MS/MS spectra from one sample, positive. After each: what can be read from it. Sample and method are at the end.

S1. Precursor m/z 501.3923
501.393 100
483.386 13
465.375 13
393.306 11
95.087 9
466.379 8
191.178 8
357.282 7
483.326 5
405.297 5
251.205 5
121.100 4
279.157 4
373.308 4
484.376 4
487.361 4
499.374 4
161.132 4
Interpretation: Best ion formula, uncertain: C32H53O4+. This scan alone may not settle the call. It comes off at 5.1 min.
Peak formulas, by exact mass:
  501.393: C32H53O4+ (precursor)
  483.386: C32H51O3+ (H2O lost)
  465.375: C32H49O2+ (2 H2O lost)
  405.297: C25H41O4+ (C7H12 lost)
  373.308: C25H41O2+
  357.282: C24H37O2+
  279.157: C16H23O4+
  191.178: C14H23+
  161.132: C12H17+
  121.100: C9H13+
  95.087: C7H11+

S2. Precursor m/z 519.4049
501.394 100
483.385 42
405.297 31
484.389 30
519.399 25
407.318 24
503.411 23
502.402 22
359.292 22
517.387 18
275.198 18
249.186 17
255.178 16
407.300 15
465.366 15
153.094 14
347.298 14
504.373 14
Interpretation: Best ion formula, uncertain: C32H55O5+. It comes off at 5.1 min.
Peak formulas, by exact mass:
  519.399: C32H55O5+ (precursor)
  501.394: C32H53O4+ (H2O lost)
  483.385: C32H51O3+ (2 H2O lost)
  407.318: C25H43O4+
  405.297: C25H41O4+
  359.292: C24H39O2+
  347.298: C23H39O2+
  275.198: C18H27O2+
  249.186: C16H25O2+

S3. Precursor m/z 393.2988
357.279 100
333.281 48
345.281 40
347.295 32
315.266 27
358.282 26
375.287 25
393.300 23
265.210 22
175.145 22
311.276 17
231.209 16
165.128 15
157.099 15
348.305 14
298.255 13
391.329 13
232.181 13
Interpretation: Best ion formula, uncertain: C24H41O4+. It comes off at 5.1 min.
Peak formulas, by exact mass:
  393.300: C24H41O4+ (precursor)
  375.287: C24H39O3+ (H2O lost)
  357.279: C24H37O2+ (2 H2O lost)
  347.295: C23H39O2+ (CH2O2 lost)
  345.281: C23H37O2+ (CH4O2 lost)
  333.281: C22H37O2+ (C2H4O2 lost)
  315.266: C22H35O+ (C2H6O3 lost)
  311.276: C23H35+ (CH6O4 lost)
  231.209: C17H27+
  165.128: C11H17O+

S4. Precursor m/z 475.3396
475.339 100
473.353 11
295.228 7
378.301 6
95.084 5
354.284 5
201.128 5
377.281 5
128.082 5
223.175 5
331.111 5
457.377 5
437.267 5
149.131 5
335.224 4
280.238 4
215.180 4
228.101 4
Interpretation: Best ion formula, uncertain: C29H47O5+. This scan alone may not settle the call. It comes off at 5.1 min.

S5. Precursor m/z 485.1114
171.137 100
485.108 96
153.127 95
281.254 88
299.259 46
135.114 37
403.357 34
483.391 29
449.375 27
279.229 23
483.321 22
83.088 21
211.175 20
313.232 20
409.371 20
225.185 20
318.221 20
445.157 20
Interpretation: Best ion formula, uncertain: C23H21F3N2NaO3S+. Another ion of the same compound would help confirm this. It comes off at 5.1 min.

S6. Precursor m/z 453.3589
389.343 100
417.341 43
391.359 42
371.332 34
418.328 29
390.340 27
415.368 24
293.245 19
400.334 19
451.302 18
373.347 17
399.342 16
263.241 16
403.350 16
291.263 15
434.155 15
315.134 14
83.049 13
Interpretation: Best ion formula, uncertain: C27H49O5+. This scan alone may not settle the call. It comes off at 5.1 min.

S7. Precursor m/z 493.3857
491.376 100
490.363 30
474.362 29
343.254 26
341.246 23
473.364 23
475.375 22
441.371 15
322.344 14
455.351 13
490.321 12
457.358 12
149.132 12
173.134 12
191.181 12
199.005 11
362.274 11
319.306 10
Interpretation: Best ion formula, uncertain: C30H53O5+. This scan alone may not settle the call. It comes off at 5.1 min.

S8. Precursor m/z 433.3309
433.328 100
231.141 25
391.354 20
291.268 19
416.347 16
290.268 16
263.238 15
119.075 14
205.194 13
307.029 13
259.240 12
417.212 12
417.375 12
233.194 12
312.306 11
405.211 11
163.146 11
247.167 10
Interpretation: Best ion formula, uncertain: C27H45O4+. It comes off at 5.1 min.

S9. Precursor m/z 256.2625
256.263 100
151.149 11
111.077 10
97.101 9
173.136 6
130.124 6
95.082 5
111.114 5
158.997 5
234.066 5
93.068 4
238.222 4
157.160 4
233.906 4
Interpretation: Best ion formula, uncertain: C16H34NO+. This scan alone may not settle the call. It comes off at 5.2 min.

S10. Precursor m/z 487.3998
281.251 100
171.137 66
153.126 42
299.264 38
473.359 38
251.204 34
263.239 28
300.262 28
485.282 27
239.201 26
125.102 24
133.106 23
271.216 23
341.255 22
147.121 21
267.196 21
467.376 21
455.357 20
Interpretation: Best ion formula, uncertain: C28H55O6+. It comes off at 5.2 min.

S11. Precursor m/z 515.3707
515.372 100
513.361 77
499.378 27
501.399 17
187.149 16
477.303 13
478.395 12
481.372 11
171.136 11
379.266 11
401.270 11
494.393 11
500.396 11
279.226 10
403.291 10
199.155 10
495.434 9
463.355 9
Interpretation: Best ion formula, uncertain: C30H52NaO5+. Another ion of the same compound would help confirm this. It comes off at 5.2 min.

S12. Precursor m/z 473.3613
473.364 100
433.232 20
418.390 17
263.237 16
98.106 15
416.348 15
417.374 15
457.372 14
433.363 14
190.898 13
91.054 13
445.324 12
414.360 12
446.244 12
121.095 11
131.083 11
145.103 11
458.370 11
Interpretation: Best ion formula, uncertain: C30H49O4+. This scan alone may not settle the call. It comes off at 5.2 min.

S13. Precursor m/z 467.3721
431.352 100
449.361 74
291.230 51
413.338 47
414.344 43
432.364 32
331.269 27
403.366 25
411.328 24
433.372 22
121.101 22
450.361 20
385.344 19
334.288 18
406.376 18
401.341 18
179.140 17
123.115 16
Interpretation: Best ion formula, uncertain: C28H51O5+. It comes off at 5.2 min.
Peak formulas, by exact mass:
  449.361: C28H49O4+ (H2O lost)
  431.352: C28H47O3+ (2 H2O lost)
  413.338: C28H45O2+ (3 H2O lost)
  401.341: C27H45O2+ (CH6O3 lost)
  385.344: C27H45O+ (CH6O4 lost)
  291.230: C19H31O2+
  123.115: C9H15+
  121.101: C9H13+

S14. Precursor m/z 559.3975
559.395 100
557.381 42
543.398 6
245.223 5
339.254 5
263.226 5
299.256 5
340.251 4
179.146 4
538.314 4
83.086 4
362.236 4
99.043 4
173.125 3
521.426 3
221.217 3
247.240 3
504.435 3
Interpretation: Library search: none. No confident formula. Small ions: 83.086 C6H11+. It comes off at 5.2 min.

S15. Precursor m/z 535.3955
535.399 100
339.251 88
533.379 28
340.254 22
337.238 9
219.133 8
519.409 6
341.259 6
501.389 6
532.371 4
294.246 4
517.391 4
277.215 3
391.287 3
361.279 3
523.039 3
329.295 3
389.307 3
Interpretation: Best ion formula, uncertain: C32H55O6+. This scan alone may not settle the call. It comes off at 5.2 min.
Peak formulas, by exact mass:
  535.399: C32H55O6+ (precursor)
  517.391: C32H53O5+ (H2O lost)
  339.251: C20H35O4+
  337.238: C20H33O4+

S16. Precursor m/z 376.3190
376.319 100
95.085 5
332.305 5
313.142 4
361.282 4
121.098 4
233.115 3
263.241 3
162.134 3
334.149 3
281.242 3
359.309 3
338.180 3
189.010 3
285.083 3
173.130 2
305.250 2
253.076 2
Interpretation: Best ion formula, uncertain: C24H42NO2+. This scan alone may not settle the call. It comes off at 5.3 min.

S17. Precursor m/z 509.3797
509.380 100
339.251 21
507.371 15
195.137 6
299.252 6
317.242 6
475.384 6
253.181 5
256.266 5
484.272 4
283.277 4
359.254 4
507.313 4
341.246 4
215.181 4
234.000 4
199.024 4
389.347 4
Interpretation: Best ion formula, uncertain: C30H53O6+. This scan alone may not settle the call. It comes off at 5.3 min.

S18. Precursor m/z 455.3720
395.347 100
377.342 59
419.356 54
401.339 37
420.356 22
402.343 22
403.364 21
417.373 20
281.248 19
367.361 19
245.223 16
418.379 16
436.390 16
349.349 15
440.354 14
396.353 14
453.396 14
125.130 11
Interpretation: Ion formula C27H51O5+; adduct and structure open. This scan alone may not settle the call. Some main peaks are unassigned, so the spectrum may be mixed. It comes off at 5.3 min.

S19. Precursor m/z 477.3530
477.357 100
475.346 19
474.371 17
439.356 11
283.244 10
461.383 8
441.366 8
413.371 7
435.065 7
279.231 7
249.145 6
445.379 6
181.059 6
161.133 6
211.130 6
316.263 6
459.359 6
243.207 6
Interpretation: Best ion formula, uncertain: C29H49O5+. This scan alone may not settle the call. It comes off at 5.3 min.

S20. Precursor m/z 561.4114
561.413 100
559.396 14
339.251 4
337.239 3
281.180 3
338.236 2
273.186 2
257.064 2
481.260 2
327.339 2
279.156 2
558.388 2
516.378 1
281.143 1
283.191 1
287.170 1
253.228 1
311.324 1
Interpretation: Best ion formula, uncertain: C32H58NaO6+. This scan alone may not settle the call. It comes off at 5.3 min.

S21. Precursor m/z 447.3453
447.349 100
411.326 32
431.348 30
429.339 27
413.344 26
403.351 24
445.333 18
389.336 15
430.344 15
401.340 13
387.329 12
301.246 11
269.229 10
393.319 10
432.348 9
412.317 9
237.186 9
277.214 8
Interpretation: Best ion formula, uncertain: C28H47O4+. It comes off at 5.3 min.

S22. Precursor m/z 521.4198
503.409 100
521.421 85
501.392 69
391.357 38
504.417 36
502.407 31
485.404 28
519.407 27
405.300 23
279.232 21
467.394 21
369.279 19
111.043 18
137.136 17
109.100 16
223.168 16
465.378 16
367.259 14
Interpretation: Best ion formula, uncertain: C32H57O5+. This scan alone may not settle the call. It comes off at 5.4 min.
Peak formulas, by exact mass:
  521.421: C32H57O5+ (precursor)
  503.409: C32H55O4+ (H2O lost)
  485.404: C32H53O3+ (2 H2O lost)
  405.300: C25H41O4+
  391.357: C26H47O2+
  279.232: C18H31O2+
  223.168: C14H23O2+
  111.043: C6H7O2+
  109.100: C8H13+

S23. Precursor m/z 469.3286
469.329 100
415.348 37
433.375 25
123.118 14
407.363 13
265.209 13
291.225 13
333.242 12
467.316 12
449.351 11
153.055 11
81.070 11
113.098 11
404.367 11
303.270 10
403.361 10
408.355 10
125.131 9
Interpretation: Best ion formula, uncertain: C28H46NaO4+. Another ion of the same compound would help confirm this. It comes off at 5.4 min.

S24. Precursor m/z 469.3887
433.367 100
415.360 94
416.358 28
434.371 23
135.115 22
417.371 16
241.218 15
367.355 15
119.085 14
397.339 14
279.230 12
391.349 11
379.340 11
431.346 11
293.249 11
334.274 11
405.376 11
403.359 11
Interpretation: Best ion formula, uncertain: C28H53O5+. It comes off at 5.4 min.
Peak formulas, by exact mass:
  433.367: C28H49O3+ (2 H2O lost)
  415.360: C28H47O2+ (3 H2O lost)
  405.376: C27H49O2+ (CH2O2 + H2O lost)
  403.359: C27H47O2+ (CH6O3 lost)
  379.340: C28H43+ (H10O5 lost)
  367.355: C24H47O2+
  293.249: C19H33O2+
  279.230: C18H31O2+
  241.218: C15H29O2+
  119.085: C9H11+

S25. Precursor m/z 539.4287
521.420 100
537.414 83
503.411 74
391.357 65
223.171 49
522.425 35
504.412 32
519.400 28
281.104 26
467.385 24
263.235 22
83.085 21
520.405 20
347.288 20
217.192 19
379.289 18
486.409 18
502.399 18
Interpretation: Best ion formula, uncertain: C32H59O6+. It comes off at 5.4 min.
Peak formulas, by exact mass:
  521.420: C32H57O5+ (H2O lost)
  503.411: C32H55O4+ (2 H2O lost)
  467.385: C32H51O2+ (H8O4 lost)
  391.357: C26H47O2+
  379.289: C23H39O4+
  263.235: C18H31O+
  223.171: C14H23O2+
  83.085: C6H11+

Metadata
Sample origin: Homo sapiens
MS platform: maXis
Preparation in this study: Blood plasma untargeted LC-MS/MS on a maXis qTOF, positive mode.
Run details: time: 360 min after dosing; clinical group: after antibiotics; material: blood plasma; method: LC-MS/MS positive mode maXis; treatment: probe drugs (omeprazole, dextromethorphan, caffeine, midazolam)
Title: INN - Drug Metabolism Blood
Tags: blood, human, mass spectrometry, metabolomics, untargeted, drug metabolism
